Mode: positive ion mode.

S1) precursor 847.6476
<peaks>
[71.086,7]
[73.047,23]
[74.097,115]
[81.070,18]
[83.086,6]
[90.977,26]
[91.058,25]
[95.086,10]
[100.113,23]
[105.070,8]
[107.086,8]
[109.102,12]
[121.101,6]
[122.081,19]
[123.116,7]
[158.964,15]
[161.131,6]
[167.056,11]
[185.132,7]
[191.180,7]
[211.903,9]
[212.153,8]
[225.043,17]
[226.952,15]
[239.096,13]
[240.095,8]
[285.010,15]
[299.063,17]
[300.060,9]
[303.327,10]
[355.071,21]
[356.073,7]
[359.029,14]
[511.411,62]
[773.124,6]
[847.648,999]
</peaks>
Small ions: 122.081 C4H12NO3+, 109.102 C8H13+, 107.086 C8H11+, 105.070 C8H9+, 100.113 C6H14N+, 95.086 C7H11+, 83.086 C6H11+, 81.070 C6H9+, 71.086 C5H11+. Eluted at 12.5 min.

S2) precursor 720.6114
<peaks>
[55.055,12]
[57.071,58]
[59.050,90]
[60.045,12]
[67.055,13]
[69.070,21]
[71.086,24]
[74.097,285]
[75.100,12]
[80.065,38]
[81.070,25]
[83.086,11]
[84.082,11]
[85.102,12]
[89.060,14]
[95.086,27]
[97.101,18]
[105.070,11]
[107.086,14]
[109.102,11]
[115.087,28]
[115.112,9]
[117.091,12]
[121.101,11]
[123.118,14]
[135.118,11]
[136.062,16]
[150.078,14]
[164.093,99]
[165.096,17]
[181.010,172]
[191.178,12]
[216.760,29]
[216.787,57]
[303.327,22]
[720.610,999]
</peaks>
Best ion formula, uncertain: C42H83NNaO6+. This ion alone may not settle the call. Confidence 0.71. Eluted at 12.5 min.
Annotated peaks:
  55.055 C4H7+
  57.071 C4H9+
  59.050 C3H7O+
  60.045 C2H6NO+
  67.055 C5H7+
  69.070 C5H9+
  71.086 C5H11+
  74.097 C4H12N+
  81.070 C6H9+
  85.102 C6H13+
  95.086 C7H11+
  97.101 C7H13+
  107.086 C8H11+
  117.091 C6H13O2+
  720.610 C42H83NNaO6+ (precursor)

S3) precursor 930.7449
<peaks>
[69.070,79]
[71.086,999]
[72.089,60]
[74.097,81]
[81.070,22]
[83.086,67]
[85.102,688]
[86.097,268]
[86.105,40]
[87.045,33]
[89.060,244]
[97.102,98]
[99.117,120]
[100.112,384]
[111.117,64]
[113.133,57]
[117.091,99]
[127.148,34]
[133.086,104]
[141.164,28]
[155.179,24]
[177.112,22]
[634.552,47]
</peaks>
Small ions: 117.091 C6H13O2+, 113.133 C8H17+, 111.117 C8H15+, 100.112 C6H14N+, 99.117 C7H15+, 97.102 C7H13+, 89.060 C4H9O2+, 86.097 C5H12N+, 85.102 C6H13+, 83.086 C6H11+. Commonly read as 89.060 (polyethylene glycol unit), 86.097 (leucine or isoleucine immonium), though other structures fit. Eluted at 12.7 min.

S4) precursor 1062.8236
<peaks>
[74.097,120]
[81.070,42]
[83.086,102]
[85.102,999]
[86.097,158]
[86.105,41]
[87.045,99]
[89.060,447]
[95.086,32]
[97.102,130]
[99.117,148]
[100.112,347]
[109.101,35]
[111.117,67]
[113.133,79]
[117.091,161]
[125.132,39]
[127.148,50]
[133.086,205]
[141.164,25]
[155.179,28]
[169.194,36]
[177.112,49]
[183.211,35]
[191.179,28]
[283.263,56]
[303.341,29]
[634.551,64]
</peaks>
Small ions: 127.148 C9H19+, 117.091 C6H13O2+, 113.133 C8H17+, 111.117 C8H15+, 100.112 C6H14N+, 99.117 C7H15+, 97.102 C7H13+, 89.060 C4H9O2+, 87.045 C4H7O2+, 86.097 C5H12N+, 85.102 C6H13+, 74.097 C4H12N+. Commonly read as 89.060 (polyethylene glycol unit), 86.097 (leucine or isoleucine immonium), though other structures fit. Eluted at 12.6 min.

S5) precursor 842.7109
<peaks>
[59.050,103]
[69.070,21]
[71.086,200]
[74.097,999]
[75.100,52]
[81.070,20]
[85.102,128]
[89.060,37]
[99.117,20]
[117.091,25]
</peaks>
Small ions: 85.102 C6H13+, 74.097 C4H12N+. Eluted at 12.6 min.

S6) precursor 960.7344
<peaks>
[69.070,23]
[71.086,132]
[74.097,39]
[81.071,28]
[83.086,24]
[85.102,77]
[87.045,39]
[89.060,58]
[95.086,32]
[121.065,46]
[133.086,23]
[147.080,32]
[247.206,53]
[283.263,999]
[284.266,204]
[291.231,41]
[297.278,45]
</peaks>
Small ions: 89.060 C4H9O2+, 85.102 C6H13+. Eluted at 12.5 min.

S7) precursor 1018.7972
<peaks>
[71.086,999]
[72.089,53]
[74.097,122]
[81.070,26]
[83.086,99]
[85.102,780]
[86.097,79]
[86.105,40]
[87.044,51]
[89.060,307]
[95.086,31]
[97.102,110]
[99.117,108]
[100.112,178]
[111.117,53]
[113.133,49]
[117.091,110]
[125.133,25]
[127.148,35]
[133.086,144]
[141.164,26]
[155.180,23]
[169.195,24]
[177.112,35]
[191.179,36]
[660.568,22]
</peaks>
Small ions: 117.091 C6H13O2+, 111.117 C8H15+, 100.112 C6H14N+, 99.117 C7H15+, 97.102 C7H13+, 89.060 C4H9O2+, 87.044 C4H7O2+, 86.097 C5H12N+, 85.102 C6H13+, 83.086 C6H11+. Commonly read as 89.060 (polyethylene glycol unit), though other structures fit. Eluted at 12.6 min.

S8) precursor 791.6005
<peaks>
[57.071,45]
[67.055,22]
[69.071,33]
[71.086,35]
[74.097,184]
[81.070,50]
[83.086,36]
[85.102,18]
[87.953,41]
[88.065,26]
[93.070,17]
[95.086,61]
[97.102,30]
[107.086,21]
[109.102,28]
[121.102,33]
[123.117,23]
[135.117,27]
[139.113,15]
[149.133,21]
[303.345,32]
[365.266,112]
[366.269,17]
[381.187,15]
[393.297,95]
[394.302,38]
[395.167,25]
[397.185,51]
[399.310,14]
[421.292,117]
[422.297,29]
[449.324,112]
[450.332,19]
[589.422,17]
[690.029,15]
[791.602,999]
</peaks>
Best ion formula, uncertain: C45H84NaO9+. Confidence 0.57. Eluted at 12.5 min.
Annotated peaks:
  57.071 C4H9+
  67.055 C5H7+
  69.071 C5H9+
  71.086 C5H11+
  81.070 C6H9+
  83.086 C6H11+
  85.102 C6H13+
  93.070 C7H9+
  95.086 C7H11+
  97.102 C7H13+
  107.086 C8H11+
  109.102 C8H13+
  139.113 C9H15O+
  149.133 C11H17+
  365.266 C20H38NaO4+
  393.297 C22H42NaO4+
  395.167 C18H28NaO8+
  397.185 C18H30NaO8+
  399.310 C23H43O5+
  421.292 C23H42NaO5+
  449.324 C25H46NaO5+
  791.602 C45H84NaO9+ (precursor)

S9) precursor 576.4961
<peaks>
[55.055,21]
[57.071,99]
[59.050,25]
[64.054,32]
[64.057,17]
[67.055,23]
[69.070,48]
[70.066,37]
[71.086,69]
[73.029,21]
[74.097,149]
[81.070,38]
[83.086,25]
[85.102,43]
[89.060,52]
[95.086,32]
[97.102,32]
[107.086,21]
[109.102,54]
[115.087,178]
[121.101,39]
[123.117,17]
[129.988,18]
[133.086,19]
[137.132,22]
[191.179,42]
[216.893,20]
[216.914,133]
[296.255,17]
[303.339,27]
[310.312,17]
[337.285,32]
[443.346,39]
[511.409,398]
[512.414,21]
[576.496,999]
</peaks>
The ion is C34H67NNaO4+. This ion alone may not settle the call. Eluted at 12.5 min.

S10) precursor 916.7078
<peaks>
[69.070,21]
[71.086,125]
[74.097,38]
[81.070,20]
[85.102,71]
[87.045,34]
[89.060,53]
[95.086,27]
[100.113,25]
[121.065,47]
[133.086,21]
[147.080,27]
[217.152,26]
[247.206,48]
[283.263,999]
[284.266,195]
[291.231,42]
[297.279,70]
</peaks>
Small ions: 89.060 C4H9O2+, 85.102 C6H13+. Eluted at 12.6 min.

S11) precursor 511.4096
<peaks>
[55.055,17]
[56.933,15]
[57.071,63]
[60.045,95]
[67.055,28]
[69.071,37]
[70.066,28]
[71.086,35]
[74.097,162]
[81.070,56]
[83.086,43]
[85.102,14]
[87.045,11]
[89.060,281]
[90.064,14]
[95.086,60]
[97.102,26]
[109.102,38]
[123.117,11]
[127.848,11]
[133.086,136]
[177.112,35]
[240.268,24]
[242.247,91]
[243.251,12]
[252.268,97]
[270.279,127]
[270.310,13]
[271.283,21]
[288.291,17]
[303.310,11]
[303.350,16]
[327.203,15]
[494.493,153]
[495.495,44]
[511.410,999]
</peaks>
Small ions: 109.102 C8H13+, 97.102 C7H13+, 95.086 C7H11+, 89.060 C4H9O2+, 83.086 C6H11+, 81.070 C6H9+, 71.086 C5H11+, 70.066 C4H8N+, 67.055 C5H7+. Commonly read as 89.060 (polyethylene glycol unit), though other structures fit. Eluted at 12.5 min.

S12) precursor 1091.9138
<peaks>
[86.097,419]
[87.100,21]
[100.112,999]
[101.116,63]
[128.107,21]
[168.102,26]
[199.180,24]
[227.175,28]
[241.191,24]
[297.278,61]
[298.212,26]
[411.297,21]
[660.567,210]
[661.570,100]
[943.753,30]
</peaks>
Small ions: 100.112 C6H14N+, 86.097 C5H12N+. Commonly read as 86.097 (leucine or isoleucine immonium), though other structures fit. Eluted at 12.6 min.

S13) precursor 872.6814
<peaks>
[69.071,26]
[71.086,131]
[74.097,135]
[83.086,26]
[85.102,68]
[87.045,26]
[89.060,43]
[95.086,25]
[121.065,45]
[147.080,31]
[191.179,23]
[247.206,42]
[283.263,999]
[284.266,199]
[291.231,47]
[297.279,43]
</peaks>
[M+NH4]+ of C49H90O11; probably CCCCCCCCCCCCCCCC(=O)OCCOCCOCCOCCOCCOCCOCCOCCOCCOc1ccc(CCCCCCCCC)cc1 or a near isomer. Likely class: Benzene and substituted derivatives. Confidence 0.74. Eluted at 12.7 min.
Annotated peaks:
  71.086 C5H11+
  85.102 C6H13+
  121.065 C8H9O+
  247.206 C17H27O+
  283.263 C18H35O2+
  291.231 C19H31O2+
  297.279 C19H37O2+
Structure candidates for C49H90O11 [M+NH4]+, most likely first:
  CCCCCCCCCCCCCCCC(=O)OCCOCCOCCOCCOCCOCCOCCOCCOCCOc1ccc(CCCCCCCCC)cc1, p=0.74
  not listed, p=0.26

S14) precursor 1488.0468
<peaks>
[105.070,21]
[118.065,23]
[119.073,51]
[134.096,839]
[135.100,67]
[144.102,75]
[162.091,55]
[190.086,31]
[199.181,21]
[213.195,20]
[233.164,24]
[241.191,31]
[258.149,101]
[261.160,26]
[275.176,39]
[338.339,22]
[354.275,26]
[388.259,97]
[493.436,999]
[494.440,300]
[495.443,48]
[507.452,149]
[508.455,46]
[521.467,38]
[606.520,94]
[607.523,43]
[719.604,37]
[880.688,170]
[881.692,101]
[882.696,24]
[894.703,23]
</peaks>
Small ions: 144.102 C7H14NO2+, 134.096 C9H12N+. Eluted at 12.6 min.

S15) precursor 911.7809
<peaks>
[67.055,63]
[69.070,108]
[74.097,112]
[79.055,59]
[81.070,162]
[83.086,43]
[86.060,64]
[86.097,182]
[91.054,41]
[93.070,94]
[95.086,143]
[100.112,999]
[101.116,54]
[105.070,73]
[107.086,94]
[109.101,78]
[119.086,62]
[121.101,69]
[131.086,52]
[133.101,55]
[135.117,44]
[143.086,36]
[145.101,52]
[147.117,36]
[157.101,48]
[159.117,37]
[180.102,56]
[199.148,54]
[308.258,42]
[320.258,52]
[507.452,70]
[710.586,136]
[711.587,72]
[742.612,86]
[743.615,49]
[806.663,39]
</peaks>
Small ions: 131.086 C10H11+, 119.086 C9H11+, 109.101 C8H13+, 107.086 C8H11+, 105.070 C8H9+, 100.112 C6H14N+, 95.086 C7H11+, 93.070 C7H9+, 86.097 C5H12N+, 86.060 C4H8NO+, 81.070 C6H9+, 74.097 C4H12N+. Commonly read as 86.097 (leucine or isoleucine immonium), though other structures fit. Eluted at 12.5 min.

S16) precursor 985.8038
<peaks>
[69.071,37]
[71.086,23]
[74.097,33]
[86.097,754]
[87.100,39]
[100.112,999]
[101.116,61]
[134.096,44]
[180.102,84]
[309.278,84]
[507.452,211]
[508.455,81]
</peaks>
Small ions: 100.112 C6H14N+, 86.097 C5H12N+. Commonly read as 86.097 (leucine or isoleucine immonium), though other structures fit. Eluted at 12.5 min.

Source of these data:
Source given for the study: environmental samples
Mass spectrometer: Q Exactive HF
Study design: Non-targeted LC-MS/MS profiling of the soil metabolome from a forest, sampled. The runs are soil samples with blanks and pooled QC; no treatment groups are defined.
Preparation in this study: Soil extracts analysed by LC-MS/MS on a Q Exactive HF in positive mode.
Material: forest soil
Method: positive mode LC-MS/MS, Q Exactive HF
Setting: forest
Title: Tuebingen Forest Soil Meta-Metabolome
